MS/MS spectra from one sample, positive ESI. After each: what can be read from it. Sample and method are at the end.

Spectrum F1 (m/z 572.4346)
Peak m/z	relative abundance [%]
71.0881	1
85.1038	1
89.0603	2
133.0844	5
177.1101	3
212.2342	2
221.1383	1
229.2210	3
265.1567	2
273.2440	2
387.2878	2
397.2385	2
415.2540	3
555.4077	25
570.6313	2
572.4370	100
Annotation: Precursor loses NH3 to 555.4077. Small ions: 89.0603 C4H9O2+. It comes off at 1.0 min.

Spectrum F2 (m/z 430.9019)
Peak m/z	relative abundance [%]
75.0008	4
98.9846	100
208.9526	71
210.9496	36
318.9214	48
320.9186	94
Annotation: Reads as inorganic or metal-containing ion. It comes off at 0.8 min.

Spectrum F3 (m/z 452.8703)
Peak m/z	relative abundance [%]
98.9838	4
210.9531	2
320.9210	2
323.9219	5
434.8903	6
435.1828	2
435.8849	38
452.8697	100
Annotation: Reads as inorganic or metal-containing ion. It comes off at 0.9 min.

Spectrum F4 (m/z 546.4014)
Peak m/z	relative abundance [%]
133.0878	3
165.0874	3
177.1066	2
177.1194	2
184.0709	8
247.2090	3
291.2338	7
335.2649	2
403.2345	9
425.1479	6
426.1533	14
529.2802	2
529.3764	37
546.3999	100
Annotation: Composition C29H56NO8+; not identified further. A better scan would help confirm this. It comes off at 1.4 min.

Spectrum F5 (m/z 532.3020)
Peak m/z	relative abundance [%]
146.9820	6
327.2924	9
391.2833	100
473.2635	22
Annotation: Precursor loses C2H8NO4P to 391.2833. Candidate ion formulas, none certain: C24H48NNaO8P+ (87% of fragment height). It comes off at 1.7 min.

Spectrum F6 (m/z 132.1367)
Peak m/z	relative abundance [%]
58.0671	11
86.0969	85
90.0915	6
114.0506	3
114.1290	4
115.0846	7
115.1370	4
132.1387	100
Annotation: Small ions: 90.0915 C4H12NO+, 86.0969 C5H12N+. Often a marker: 86.0969 (leucine or isoleucine immonium); isomers are possible. It comes off at 5.2 min.

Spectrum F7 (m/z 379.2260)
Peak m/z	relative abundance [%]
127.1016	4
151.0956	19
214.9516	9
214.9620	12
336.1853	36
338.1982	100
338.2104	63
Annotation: Candidate ion formulas, none certain: C17H35N2O5S+ (77% of fragment height). It comes off at 3.2 min.

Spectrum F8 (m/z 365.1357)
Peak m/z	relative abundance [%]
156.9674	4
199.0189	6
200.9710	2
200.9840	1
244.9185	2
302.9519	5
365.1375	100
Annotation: Best ion formula, uncertain: C20H22NaO5+. This ion alone may not settle the call. It comes off at 1.0 min.

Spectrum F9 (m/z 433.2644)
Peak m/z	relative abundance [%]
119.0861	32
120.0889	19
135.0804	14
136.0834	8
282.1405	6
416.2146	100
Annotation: Small ions: 135.0804 C9H11O+, 119.0861 C9H11+. It comes off at 0.7 min.

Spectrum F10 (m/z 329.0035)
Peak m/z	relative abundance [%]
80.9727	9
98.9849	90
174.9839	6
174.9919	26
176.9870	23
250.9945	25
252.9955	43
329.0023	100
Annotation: C10H14KN2O4S2+; most likely C10H14N2O4S2 as [M+K]+. No structure assigned. Class: Benzene and substituted derivatives. A better scan would help confirm this. It comes off at 1.1 min.
Assigned peaks: 80.9727 C2H2KO+; 98.9849 C2H4KO2+; 329.0023 C10H14KN2O4S2+ (precursor)

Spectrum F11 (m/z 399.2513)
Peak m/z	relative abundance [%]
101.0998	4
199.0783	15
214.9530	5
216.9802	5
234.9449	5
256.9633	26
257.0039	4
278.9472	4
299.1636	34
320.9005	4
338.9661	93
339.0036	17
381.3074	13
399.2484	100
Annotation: Best ion formula, uncertain: C18H40O7P+. It comes off at 5.2 min.

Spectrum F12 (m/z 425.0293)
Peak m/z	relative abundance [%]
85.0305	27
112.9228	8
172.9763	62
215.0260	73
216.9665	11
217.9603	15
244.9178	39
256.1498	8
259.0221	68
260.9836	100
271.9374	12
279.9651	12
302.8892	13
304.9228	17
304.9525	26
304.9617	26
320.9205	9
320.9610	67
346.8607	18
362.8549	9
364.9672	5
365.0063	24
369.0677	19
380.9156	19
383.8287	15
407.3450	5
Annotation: Reads as inorganic or metal-containing ion. It comes off at 1.6 min.

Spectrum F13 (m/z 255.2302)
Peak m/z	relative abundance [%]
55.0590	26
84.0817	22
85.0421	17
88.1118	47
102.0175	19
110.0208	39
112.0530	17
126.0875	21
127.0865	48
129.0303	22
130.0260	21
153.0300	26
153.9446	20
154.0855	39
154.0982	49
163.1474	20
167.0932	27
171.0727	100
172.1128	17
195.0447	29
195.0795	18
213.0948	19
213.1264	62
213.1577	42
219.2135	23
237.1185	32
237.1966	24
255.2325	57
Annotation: Unknown. It comes off at 5.0 min.

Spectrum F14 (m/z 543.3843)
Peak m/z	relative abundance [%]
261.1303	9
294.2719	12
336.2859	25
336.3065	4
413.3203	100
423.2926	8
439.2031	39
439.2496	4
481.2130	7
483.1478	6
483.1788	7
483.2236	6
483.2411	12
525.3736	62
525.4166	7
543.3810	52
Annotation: C29H55N2O5S+; most likely C29H54N2O5S as [M+H]+. No structure assigned. Class: Fatty Acyls. A better scan would help confirm this. It comes off at 3.3 min.
Assigned peaks: 261.1303 C16H21OS+; 413.3203 C23H45N2O2S+; 423.2926 C25H43O3S+; 525.3736 C29H53N2O4S+ (loss of H2O); 543.3810 C29H55N2O5S+ (precursor)
Possible structures for C29H54N2O5S [M+H]+ (probability): 0.14 CCCCCCCCC=CCCCCCCCC(=O)SCCNC(=O)CCNC(=O)C(O)C(C)(C)CO (in silico); 0.86 none of these

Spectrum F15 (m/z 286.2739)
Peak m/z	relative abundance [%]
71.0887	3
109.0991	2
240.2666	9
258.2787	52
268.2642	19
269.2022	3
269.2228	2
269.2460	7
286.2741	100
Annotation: Precursor loses NH3 to 269.2460, CO to 258.2787. Candidate ion formulas, none certain: C17H36NO2+ (42% of fragment height). If right, neutral C17H35NO2, [M+H]+. If C17H36NO2+: main product ions: 269.2460 C17H33O2+, 268.2642 C17H34NO+, 258.2787 C16H36NO+. It comes off at 2.0 min.

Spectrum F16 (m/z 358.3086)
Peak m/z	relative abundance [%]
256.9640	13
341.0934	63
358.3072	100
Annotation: Composition C22H41NNaO+; not identified further. This ion alone may not settle the call. It comes off at 3.9 min.

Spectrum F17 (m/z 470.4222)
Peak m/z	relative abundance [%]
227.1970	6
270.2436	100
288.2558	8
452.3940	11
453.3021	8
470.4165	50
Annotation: Candidate ion formulas, none certain: C28H56NO4+ (40% of fragment height). It comes off at 4.7 min.

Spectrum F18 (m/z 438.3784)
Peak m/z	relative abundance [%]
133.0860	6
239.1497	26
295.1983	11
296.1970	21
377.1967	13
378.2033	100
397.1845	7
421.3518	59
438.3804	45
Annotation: C23H52NO6+; most likely C23H48O6 as [M+NH4]+. No structure assigned. It comes off at 2.3 min.

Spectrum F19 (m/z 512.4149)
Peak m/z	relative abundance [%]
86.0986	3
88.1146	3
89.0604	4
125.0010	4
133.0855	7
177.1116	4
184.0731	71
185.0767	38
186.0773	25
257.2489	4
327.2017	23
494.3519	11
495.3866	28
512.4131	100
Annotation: Precursor loses NH3 to 495.3866. Small ions: 89.0604 C4H9O2+. It comes off at 1.7 min.

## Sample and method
Organism or sample type: Homo sapiens
This injection: material: plasma
Title: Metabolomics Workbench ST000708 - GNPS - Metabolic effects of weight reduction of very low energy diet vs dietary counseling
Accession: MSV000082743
